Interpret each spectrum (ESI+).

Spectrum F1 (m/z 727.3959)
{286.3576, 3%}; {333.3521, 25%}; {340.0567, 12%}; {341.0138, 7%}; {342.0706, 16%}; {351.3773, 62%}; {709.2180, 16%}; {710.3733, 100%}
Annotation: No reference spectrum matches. Ranked ion formulas (unconfirmed): C31H59N4O15+, score 0.40; C43H55N2O8+, score 0.15; C36H59N2O13+, score 0.11. Losses from the precursor: NH3 to 710.3733. Elutes at 3706 s.

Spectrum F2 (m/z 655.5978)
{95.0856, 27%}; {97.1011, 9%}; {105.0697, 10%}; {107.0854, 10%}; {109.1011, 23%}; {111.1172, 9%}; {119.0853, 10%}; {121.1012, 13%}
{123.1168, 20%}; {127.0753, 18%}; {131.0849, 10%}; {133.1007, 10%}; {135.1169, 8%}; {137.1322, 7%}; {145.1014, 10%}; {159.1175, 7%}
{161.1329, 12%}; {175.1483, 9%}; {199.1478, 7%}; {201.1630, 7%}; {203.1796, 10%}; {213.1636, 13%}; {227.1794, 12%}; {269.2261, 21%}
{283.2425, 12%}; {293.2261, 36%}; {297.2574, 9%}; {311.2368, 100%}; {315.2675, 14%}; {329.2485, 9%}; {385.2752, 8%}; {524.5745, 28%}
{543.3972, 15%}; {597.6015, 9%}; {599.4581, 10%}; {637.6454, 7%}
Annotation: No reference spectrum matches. Ranked ion formulas (unconfirmed): C44H79O3+, score 0.18; C39H79N2O5+, score 0.15. Low-mass fragments fit 111.1172 C8H15+, 97.1011 C7H13+. Elutes at 3789 s.

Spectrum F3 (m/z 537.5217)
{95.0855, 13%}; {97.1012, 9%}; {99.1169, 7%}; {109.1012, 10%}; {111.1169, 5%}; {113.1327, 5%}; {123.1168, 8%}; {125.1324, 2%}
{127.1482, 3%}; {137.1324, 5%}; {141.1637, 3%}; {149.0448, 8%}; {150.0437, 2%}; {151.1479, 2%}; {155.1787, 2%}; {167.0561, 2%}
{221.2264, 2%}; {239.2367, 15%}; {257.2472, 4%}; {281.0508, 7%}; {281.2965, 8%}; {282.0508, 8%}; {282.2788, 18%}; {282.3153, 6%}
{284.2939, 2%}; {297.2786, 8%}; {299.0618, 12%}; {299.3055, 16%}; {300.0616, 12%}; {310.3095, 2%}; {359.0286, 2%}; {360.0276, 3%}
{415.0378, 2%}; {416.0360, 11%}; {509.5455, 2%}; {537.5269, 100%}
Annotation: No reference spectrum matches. Formula: undetermined. Low-mass fragments fit 155.1787 C11H23+, 141.1637 C10H21+, 127.1482 C9H19+, 125.1324 C9H17+, 113.1327 C8H17+, 111.1169 C8H15+, 99.1169 C7H15+, 97.1012 C7H13+. Elutes at 3784 s.

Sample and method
Sample origin: Homo sapiens
Acquired on: LTQ Orbitrap Velos
Time: 48 h
Treatment: mock infection (control)
Method: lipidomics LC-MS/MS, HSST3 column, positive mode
Material: primary lung fibroblasts
Project: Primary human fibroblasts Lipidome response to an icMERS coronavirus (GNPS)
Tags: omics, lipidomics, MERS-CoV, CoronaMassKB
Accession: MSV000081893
